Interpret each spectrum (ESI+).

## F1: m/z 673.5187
# vs [above 70% of base peak]
93.070 [C7H9+]; 91.055 [C7H7+]; 79.055 [C6H7+]; 67.055 [C5H7+]
# s [30-70%]
673.516 [C43H70NaO4+ precursor]; 105.070 [C8H9+]; 95.086 [C7H11+]; 81.070 [C6H9+]
# m [10-30%]
145.101 [C11H13+]; 133.101 [C10H13+]; 131.085 [C10H11+]; 129.070 [C10H9+]; 121.101 [C9H13+]; 119.086 [C9H11+]; 117.070 [C9H9+]; 107.086 [C8H11+]; 69.071 [C5H9+]; 55.055 [C4H7+]; 53.039 [C4H5+]
# w [below 10%]
109.101 [C8H13+]; 88.112; 65.039 [C5H5+]
-> Best ion formula, uncertain: C43H70NaO4+. Another ion of the same compound would help confirm this. Confidence 0.77. Elutes at 884 s. CE 40.

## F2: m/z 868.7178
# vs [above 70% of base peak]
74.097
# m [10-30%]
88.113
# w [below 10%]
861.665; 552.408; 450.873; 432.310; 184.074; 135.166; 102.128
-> Fragments with one fitting formula: 88.113 C5H14N+, 74.097 C4H12N+. Elutes at 885 s. CE 40.

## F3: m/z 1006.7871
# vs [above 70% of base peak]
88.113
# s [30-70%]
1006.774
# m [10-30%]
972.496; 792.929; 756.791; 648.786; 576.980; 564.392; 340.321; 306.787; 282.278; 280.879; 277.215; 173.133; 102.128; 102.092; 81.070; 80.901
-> Fragments with one fitting formula: 173.133 C13H17+, 102.128 C6H16N+, 102.092 C5H12NO+, 88.113 C5H14N+, 81.070 C6H9+. Elutes at 883 s. CE 40.

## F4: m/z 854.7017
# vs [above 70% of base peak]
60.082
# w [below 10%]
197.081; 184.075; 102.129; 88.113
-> Fragments with one fitting formula: 88.113 C5H14N+, 60.082 C3H10N+. Elutes at 882 s. CE 40.

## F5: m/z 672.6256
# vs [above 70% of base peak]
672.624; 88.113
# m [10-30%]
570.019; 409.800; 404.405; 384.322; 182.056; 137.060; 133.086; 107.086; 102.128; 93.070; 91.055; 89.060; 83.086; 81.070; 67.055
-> Fragments with one fitting formula: 107.086 C8H11+, 102.128 C6H16N+, 93.070 C7H9+, 91.055 C7H7+, 89.060 C4H9O2+, 88.113 C5H14N+, 83.086 C6H11+, 81.070 C6H9+, 67.055 C5H7+. Elutes at 881 s. CE 40.

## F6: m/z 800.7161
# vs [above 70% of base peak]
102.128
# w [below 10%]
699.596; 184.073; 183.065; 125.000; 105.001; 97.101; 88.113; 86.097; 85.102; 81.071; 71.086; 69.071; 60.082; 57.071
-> Fragments with one fitting formula: 102.128 C6H16N+, 60.082 C3H10N+. Elutes at 882 s. CE 40.

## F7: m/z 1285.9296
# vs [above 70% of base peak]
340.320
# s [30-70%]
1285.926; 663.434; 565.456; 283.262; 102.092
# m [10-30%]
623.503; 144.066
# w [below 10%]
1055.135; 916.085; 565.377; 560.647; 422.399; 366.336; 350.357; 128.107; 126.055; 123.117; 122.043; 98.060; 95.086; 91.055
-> Fragments with one fitting formula: 144.066 C6H10NO3+, 95.086 C7H11+, 91.055 C7H7+. Elutes at 882 s. CE 40.

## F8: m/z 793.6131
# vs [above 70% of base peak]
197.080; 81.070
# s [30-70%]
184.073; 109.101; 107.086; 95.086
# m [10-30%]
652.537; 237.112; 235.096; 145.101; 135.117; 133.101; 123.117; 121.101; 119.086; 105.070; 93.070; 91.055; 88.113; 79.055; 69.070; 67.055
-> Fragments with one fitting formula: 135.117 C10H15+, 133.101 C10H13+, 123.117 C9H15+, 121.101 C9H13+, 119.086 C9H11+, 109.101 C8H13+, 107.086 C8H11+, 105.070 C8H9+, 95.086 C7H11+, 93.070 C7H9+, 91.055 C7H7+, 88.113 C5H14N+, 81.070 C6H9+, 79.055 C6H7+, 69.070 C5H9+, 67.055 C5H7+. Elutes at 883 s. CE 40.

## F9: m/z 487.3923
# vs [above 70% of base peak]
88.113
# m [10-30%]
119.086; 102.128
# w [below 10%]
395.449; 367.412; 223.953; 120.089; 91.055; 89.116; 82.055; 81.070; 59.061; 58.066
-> Fragments with one fitting formula: 119.086 C9H11+, 102.128 C6H16N+, 91.055 C7H7+, 88.113 C5H14N+, 59.061 C2H7N2+. Formula candidates: C27H55N2O3S+ (score 0.47, explains 70%). Elutes at 885 s. CE 40.

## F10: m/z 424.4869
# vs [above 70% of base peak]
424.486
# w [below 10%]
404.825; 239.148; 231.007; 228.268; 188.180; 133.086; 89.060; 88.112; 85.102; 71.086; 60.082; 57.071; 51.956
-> Fragments with one fitting formula: 89.060 C4H9O2+, 88.112 C5H14N+, 85.102 C6H13+, 71.086 C5H11+, 60.082 C3H10N+, 57.071 C4H9+. Elutes at 880 s. CE 40.

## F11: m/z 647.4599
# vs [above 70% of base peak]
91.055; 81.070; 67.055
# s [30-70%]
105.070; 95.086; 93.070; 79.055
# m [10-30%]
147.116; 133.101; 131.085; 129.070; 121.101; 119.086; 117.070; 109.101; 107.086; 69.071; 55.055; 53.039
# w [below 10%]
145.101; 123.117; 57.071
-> Fragments with one fitting formula: 147.116 C11H15+, 145.101 C11H13+, 133.101 C10H13+, 131.085 C10H11+, 129.070 C10H9+, 123.117 C9H15+, 121.101 C9H13+, 119.086 C9H11+, 117.070 C9H9+, 109.101 C8H13+, 107.086 C8H11+, 105.070 C8H9+, 95.086 C7H11+, 93.070 C7H9+, 91.055 C7H7+, 81.070 C6H9+, 79.055 C6H7+, 69.071 C5H9+, 67.055 C5H7+, 57.071 C4H9+, 55.055 C4H7+, 53.039 C4H5+. Formula candidates: C42H64O3P+ (score 0.31, explains 100%); C37H63N2O7+ (score 0.09, explains 100%). The spectrum may be mixed. Elutes at 886 s. CE 40.

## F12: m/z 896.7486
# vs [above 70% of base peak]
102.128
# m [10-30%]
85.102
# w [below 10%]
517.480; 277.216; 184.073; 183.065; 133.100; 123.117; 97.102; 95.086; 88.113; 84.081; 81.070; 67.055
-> Fragments with one fitting formula: 102.128 C6H16N+, 88.113 C5H14N+, 85.102 C6H13+. Elutes at 884 s. CE 40.

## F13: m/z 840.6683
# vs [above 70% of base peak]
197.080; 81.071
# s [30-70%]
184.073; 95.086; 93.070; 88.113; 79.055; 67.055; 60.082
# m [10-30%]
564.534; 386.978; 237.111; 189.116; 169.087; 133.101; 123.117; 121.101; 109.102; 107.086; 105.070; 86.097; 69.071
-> Fragments with one fitting formula: 133.101 C10H13+, 123.117 C9H15+, 121.101 C9H13+, 109.102 C8H13+, 107.086 C8H11+, 105.070 C8H9+, 95.086 C7H11+, 93.070 C7H9+, 88.113 C5H14N+, 86.097 C5H12N+, 81.071 C6H9+, 79.055 C6H7+, 69.071 C5H9+, 67.055 C5H7+, 60.082 C3H10N+. The spectrum may be mixed. Elutes at 882 s. CE 40.

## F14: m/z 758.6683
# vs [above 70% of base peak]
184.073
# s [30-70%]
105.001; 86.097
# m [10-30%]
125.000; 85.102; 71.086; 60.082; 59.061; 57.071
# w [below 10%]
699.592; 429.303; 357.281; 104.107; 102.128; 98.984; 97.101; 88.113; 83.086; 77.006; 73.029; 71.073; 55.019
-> Fragments with one fitting formula: 97.101 C7H13+, 88.113 C5H14N+, 86.097 C5H12N+, 85.102 C6H13+, 83.086 C6H11+, 73.029 C3H5O2+, 71.086 C5H11+, 60.082 C3H10N+, 59.061 C2H7N2+, 57.071 C4H9+. Elutes at 882 s. CE 40.

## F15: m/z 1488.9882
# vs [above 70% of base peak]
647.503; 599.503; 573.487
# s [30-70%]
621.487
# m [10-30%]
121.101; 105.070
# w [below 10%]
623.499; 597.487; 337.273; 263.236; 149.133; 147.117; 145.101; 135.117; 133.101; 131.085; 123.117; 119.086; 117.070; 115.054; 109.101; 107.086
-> Best ion formula, uncertain: C83H144NO17P2+. Some main peaks are unassigned, so the spectrum may be mixed. Elutes at 886 s. CE 40.

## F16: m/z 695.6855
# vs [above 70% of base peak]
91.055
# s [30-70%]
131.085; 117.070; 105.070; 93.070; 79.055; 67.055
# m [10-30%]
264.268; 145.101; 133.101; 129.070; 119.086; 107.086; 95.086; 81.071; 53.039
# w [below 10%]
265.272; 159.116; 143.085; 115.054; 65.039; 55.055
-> Fragments with one fitting formula: 145.101 C11H13+, 143.085 C11H11+, 133.101 C10H13+, 131.085 C10H11+, 129.070 C10H9+, 119.086 C9H11+, 117.070 C9H9+, 115.054 C9H7+, 107.086 C8H11+, 105.070 C8H9+, 95.086 C7H11+, 93.070 C7H9+, 91.055 C7H7+, 81.071 C6H9+, 79.055 C6H7+, 67.055 C5H7+, 65.039 C5H5+, 55.055 C4H7+, 53.039 C4H5+. The spectrum may be mixed. Elutes at 880 s. CE 40.

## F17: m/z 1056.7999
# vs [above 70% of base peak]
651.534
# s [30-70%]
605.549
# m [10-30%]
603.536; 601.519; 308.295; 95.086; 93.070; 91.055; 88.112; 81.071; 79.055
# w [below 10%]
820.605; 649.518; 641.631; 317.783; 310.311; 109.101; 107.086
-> Fragments with one fitting formula: 107.086 C8H11+, 95.086 C7H11+, 93.070 C7H9+, 91.055 C7H7+, 88.112 C5H14N+, 81.071 C6H9+, 79.055 C6H7+. Elutes at 884 s. CE 40.

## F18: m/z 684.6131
# vs [above 70% of base peak]
411.345
# s [30-70%]
71.086 [C5H11+]; 57.071 [C4H9+]
# m [10-30%]
551.502 [C35H67O4+]; 467.405; 439.377; 95.086 [C7H11+]; 88.113; 85.102 [C6H13+]; 81.070 [C6H9+]; 67.055 [C5H7+]
# w [below 10%]
646.822; 123.117 [C9H15+]; 109.101 [C8H13+]; 102.128; 83.086 [C6H11+]; 69.071 [C5H9+]; 68.936; 68.933; 63.959; 60.045; 55.055 [C4H7+]
-> Composition C41H82NO6+; not identified further. Confidence 0.99. Elutes at 882 s. CE 40.

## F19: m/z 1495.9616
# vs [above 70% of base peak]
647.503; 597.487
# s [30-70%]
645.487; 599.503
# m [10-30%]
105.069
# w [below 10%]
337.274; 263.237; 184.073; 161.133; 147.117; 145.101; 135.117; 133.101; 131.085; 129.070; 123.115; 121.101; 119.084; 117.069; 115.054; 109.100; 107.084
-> Composition C85H141O17P2+; not identified further. Some main peaks are unassigned, so the spectrum may be mixed. Elutes at 880 s. CE 40.

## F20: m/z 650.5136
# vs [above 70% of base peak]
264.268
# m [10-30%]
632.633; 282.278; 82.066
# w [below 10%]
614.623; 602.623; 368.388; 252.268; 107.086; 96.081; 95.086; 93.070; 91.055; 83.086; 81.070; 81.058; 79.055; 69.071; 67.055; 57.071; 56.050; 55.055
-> Fragments with one fitting formula: 82.066 C5H8N+. Formula candidates: C42H68NO4+ (score 0.43, explains 84%); C35H73NO7P+ (score 0.19, explains 84%). The spectrum may be mixed. Elutes at 880 s. CE 40.

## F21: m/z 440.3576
# vs [above 70% of base peak]
283.174; 133.086 [C6H13O3+]; 89.060 [C4H9O2+]
# s [30-70%]
102.128; 88.112; 57.071 [C4H9+]
# m [10-30%]
240.268 [C16H34N+]; 239.149 [C10H23O6+]; 177.111; 151.167; 102.122; 85.102 [C6H13+]; 71.086 [C5H11+]; 68.017; 60.052
-> Best ion formula, uncertain: C22H50NO7+. Confidence 0.87. Elutes at 885 s. CE 40.

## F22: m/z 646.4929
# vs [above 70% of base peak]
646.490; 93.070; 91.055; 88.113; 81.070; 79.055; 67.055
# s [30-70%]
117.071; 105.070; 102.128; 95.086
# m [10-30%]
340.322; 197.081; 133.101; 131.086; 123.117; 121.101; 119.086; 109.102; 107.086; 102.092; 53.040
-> Fragments with one fitting formula: 133.101 C10H13+, 131.086 C10H11+, 123.117 C9H15+, 121.101 C9H13+, 119.086 C9H11+, 117.071 C9H9+, 109.102 C8H13+, 107.086 C8H11+, 105.070 C8H9+, 102.128 C6H16N+, 102.092 C5H12NO+, 95.086 C7H11+, 93.070 C7H9+, 91.055 C7H7+, 88.113 C5H14N+, 81.070 C6H9+, 79.055 C6H7+, 67.055 C5H7+, 53.040 C4H5+. Elutes at 881 s. CE 40.

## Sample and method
Organism: Mus musculus
MS platform: Thermo Q Exactive Plus Orbitrap
Material: heart
Time: 3 days post-surgery
Genotype: Fgf21 floxed control (wild type)
Treatment: sham surgery (control)
Method: positive ion mode, reversed phase C18
Sample: timepoint: 3 Days
Study: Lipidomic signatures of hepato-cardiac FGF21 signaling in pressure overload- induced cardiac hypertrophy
